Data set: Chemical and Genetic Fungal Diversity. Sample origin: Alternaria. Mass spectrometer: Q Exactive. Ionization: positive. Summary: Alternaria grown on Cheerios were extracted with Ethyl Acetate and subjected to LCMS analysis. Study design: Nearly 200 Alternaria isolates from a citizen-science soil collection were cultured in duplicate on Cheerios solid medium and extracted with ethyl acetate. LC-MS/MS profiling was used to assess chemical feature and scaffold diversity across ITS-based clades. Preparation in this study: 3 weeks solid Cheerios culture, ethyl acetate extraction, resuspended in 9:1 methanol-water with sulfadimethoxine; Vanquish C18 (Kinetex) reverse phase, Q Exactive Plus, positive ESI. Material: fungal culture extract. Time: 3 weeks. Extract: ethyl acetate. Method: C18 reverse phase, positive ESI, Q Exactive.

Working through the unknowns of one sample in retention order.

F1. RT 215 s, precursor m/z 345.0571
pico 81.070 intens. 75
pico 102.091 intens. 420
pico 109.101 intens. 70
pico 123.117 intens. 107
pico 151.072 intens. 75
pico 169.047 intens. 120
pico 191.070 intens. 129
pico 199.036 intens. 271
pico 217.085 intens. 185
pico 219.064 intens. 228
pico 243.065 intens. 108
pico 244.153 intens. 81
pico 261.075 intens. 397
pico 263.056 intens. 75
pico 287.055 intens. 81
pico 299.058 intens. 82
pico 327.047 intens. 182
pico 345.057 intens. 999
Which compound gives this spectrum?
Likely formula C15H14O8 ([M+Na]+, ion C15H14NaO8+). This scan alone may not settle the call.
Peak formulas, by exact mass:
- 81.070 = C6H9+
- 191.070 = C11H11O3+ (C4H3NaO5 lost)
- 199.036 = C10H8NaO3+ (C5H6O5 lost)
- 217.085 = C13H13O3+ (C2HNaO5 lost)
- 219.064 = C12H11O4+ (C3H3NaO4 lost)
- 243.065 = C14H11O4+ (CH3NaO4 lost)
- 261.075 = C14H13O5+ (CHNaO3 lost)
- 287.055 = C15H11O6+ (H3NaO2 lost)
- 327.047 = C15H12NaO7+ (H2O lost)
- 345.057 = precursor

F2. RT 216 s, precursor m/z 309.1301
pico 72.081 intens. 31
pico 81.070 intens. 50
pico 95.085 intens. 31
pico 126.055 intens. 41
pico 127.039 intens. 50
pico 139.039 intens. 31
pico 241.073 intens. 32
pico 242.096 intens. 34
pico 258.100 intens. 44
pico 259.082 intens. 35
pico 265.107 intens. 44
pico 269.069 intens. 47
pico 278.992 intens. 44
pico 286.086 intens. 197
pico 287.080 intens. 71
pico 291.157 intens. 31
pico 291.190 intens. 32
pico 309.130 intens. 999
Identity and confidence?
Ion formula probably C14H22NaO6+. The call may need more than this one scan.

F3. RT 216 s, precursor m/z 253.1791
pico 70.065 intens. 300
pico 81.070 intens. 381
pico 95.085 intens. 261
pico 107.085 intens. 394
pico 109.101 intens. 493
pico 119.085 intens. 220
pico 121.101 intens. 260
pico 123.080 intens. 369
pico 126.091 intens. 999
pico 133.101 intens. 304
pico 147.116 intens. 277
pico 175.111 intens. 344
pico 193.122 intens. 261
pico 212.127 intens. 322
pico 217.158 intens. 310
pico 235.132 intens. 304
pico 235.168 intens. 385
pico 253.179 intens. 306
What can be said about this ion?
Neutral losses: H2O to 235.168, 2 H2O to 217.158. By mass alone: 147.116 C11H15+, 133.101 C10H13+, 123.080 C8H11O+, 119.085 C9H11+, 109.101 C8H13+, 107.085 C8H11+, 95.085 C7H11+, 81.070 C6H9+. No formula scored well. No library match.

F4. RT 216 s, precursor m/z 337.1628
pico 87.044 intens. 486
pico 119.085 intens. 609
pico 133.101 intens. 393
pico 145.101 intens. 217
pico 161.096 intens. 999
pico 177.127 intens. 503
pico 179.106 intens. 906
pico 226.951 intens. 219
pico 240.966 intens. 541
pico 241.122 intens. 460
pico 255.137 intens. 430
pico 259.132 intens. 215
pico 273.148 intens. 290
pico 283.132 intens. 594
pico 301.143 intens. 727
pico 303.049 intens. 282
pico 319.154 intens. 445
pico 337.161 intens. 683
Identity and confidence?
Neutral losses: 2 H2O to 301.143, 3 H2O to 283.132, CH2O2 + H2O to 273.148. Formula candidates: C18H25O6+ (score 0.83, explains 87%). If right, neutral C18H24O6, [M+H]+. If C18H25O6+: assigned ions: 319.154 C18H23O5+, 301.143 C18H21O4+, 283.132 C18H19O3+, 273.148 C17H21O3+, 259.132 C16H19O3+, 255.137 C17H19O2+, 241.122 C16H17O2+, 179.106 C11H15O2+, 177.127 C12H17O+, 161.096 C11H13O+, 145.101 C11H13+, 133.101 C10H13+, 119.085 C9H11+, 87.044 C4H7O2+. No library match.

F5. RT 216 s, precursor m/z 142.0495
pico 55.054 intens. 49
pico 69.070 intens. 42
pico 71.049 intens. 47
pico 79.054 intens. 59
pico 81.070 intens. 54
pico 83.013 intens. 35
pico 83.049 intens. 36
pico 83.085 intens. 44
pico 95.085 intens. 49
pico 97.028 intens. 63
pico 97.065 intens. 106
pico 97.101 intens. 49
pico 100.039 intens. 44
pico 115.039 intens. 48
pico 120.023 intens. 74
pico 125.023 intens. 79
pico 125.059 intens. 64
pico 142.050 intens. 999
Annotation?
Ion formula C6H8NO3+; adduct and structure open. This scan alone may not settle the call.

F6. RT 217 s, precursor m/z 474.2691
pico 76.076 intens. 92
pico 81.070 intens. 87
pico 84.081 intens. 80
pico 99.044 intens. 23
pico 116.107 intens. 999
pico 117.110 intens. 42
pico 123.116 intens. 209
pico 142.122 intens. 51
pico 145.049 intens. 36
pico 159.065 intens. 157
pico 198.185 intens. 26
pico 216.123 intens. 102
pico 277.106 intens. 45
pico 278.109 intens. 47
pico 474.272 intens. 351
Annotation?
Ion formula probably C23H40NO9+.
Peak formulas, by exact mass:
- 76.076 = C3H10NO+
- 81.070 = C6H9+
- 84.081 = C5H10N+
- 116.107 = C6H14NO+
- 123.116 = C9H15+
- 142.122 = C8H16NO+
- 159.065 = C7H11O4+
- 216.123 = C10H18NO4+
- 474.272 = precursor

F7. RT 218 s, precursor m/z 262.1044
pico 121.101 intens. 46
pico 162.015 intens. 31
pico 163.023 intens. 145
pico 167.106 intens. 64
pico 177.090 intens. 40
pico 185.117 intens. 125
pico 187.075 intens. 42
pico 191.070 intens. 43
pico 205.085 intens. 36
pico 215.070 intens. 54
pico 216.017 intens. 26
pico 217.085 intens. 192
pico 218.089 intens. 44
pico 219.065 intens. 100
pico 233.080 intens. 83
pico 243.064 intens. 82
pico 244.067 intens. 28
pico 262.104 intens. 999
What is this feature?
Likely formula C12H17NO4 ([M+Na]+, ion C12H17NNaO4+).

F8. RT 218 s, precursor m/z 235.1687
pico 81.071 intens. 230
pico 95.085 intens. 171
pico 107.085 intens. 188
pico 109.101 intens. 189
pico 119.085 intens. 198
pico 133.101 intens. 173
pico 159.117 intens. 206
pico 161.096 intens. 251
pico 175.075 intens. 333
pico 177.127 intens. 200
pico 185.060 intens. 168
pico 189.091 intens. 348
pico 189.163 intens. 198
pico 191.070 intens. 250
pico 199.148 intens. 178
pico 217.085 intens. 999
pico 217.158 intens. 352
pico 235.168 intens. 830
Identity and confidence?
Ion formula C15H23O2+; adduct and structure open.
Peak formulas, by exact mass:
- 95.085 = C7H11+ (C8H12O2 lost)
- 107.085 = C8H11+ (C7H12O2 lost)
- 109.101 = C8H13+ (C7H10O2 lost)
- 119.085 = C9H11+ (C6H12O2 lost)
- 133.101 = C10H13+ (C5H10O2 lost)
- 159.117 = C12H15+ (C3H8O2 lost)
- 161.096 = C11H13O+ (C4H10O lost)
- 177.127 = C12H17O+ (C3H6O lost)
- 189.163 = C14H21+ (CH2O2 lost)
- 199.148 = C15H19+ (2 H2O lost)
- 217.158 = C15H21O+ (H2O lost)
- 235.168 = precursor
Chance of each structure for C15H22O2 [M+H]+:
- 0.11 Valerenic acid, CC(=CC1CCC(C)C2CCC(C)=C12)C(=O)O
- 0.89 none of these

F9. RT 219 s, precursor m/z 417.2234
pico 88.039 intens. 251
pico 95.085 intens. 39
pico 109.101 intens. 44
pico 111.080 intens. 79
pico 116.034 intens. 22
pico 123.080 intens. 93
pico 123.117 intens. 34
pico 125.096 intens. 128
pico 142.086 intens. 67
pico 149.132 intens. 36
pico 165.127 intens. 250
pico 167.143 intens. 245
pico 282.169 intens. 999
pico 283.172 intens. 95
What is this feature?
Ion formula probably C22H34NaO6+. This scan alone may not settle the call. Some main peaks are unassigned, so the spectrum may be mixed.

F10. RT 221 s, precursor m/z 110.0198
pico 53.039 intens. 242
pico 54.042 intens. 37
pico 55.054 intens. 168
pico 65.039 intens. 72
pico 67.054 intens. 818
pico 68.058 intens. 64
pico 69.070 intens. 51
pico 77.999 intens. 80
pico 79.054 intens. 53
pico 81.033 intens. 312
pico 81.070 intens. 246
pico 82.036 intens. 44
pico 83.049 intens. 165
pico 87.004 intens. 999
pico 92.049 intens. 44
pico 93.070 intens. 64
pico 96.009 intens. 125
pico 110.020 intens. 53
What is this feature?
By mass alone: 65.039 C5H5+. No formula scored well. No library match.

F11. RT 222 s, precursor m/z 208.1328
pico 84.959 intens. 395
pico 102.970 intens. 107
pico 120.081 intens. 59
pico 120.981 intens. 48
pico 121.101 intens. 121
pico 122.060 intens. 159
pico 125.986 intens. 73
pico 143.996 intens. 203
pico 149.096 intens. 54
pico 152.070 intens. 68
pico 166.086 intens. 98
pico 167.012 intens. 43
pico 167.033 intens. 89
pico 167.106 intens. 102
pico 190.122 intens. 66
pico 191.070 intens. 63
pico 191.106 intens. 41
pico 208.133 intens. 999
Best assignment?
Ion formula C12H18NO2+; adduct and structure open.

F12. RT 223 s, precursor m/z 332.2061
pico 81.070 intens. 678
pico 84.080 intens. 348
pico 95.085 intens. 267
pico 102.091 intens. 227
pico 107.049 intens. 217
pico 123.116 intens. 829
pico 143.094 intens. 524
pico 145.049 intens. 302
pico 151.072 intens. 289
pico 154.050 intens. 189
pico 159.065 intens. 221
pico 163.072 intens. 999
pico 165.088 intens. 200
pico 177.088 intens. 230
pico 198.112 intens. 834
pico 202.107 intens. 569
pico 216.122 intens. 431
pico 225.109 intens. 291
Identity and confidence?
Ion formula probably C16H30NO6+. This scan alone may not settle the call.
Peak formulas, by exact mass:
- 81.070 = C6H9+
- 95.085 = C7H11+
- 107.049 = C7H7O+
- 123.116 = C9H15+
- 145.049 = C6H9O4+ (C10H21NO2 lost)
- 154.050 = C7H8NO3+ (C9H22O3 lost)
- 159.065 = C7H11O4+ (C9H19NO2 lost)
- 198.112 = C10H16NO3+ (C6H14O3 lost)
- 202.107 = C9H16NO4+ (C7H14O2 lost)
- 216.122 = C10H18NO4+ (C6H12O2 lost)

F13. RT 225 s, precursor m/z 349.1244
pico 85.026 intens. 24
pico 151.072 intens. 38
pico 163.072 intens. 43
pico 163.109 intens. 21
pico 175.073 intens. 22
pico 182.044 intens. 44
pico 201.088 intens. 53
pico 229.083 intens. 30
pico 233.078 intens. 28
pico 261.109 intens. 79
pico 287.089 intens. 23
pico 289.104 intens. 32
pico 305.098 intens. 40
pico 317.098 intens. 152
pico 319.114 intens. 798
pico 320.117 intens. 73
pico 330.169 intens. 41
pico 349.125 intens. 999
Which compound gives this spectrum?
Likely formula C16H22O7 ([M+Na]+, ion C16H22NaO7+).
Peak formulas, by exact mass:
- 151.072 = C7H12NaO2+ (C9H10O5 lost)
- 163.072 = C8H12NaO2+ (C8H10O5 lost)
- 201.088 = C11H14NaO2+ (C5H8O5 lost)
- 261.109 = C13H18NaO4+ (C3H4O3 lost)
- 305.098 = C14H18NaO6+ (C2H4O lost)
- 317.098 = C15H18NaO6+ (CH4O lost)
- 319.114 = C15H20NaO6+ (CH2O lost)
- 349.125 = precursor

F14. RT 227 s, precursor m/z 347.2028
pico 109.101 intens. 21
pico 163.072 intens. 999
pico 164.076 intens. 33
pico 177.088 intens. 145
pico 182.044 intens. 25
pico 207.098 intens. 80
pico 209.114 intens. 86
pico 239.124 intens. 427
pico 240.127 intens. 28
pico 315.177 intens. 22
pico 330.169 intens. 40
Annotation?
Tentatively COCNc1nc(N(COC)COC)nc(N(COC)COC)n1 (C13H26N6O5, [M+H]+). Likely class: Triazines.
Peak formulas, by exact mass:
- 163.072 = C6H7N6+ (C7H20O5 lost)
- 177.088 = C7H9N6+ (C6H18O5 lost)
Chance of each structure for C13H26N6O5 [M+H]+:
- 0.69 COCNc1nc(N(COC)COC)nc(N(COC)COC)n1
- 0.31 none of these

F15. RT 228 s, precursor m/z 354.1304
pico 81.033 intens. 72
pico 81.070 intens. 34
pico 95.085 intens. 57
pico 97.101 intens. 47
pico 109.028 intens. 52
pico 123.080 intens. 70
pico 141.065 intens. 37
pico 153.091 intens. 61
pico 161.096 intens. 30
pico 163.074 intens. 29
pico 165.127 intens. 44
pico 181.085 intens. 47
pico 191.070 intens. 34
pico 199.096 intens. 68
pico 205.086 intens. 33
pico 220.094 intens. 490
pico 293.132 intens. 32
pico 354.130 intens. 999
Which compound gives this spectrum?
Ion formula probably C14H25ClNO7+. This scan alone may not settle the call.
Peak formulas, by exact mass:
- 81.033 = C5H5O+
- 81.070 = C6H9+
- 95.085 = C7H11+
- 97.101 = C7H13+
- 109.028 = C6H5O2+
- 123.080 = C8H11O+
- 153.091 = C9H13O2+
- 161.096 = C11H13O+ (C3H12ClNO6 lost)
- 165.127 = C11H17O+ (C3H8ClNO6 lost)
- 181.085 = C10H13O3+ (C4H12ClNO4 lost)
- 191.070 = C11H11O3+ (C3H14ClNO4 lost)
- 199.096 = C10H15O4+ (C4H10ClNO3 lost)
- 205.086 = C12H13O3+ (C2H12ClNO4 lost)
- 354.130 = precursor
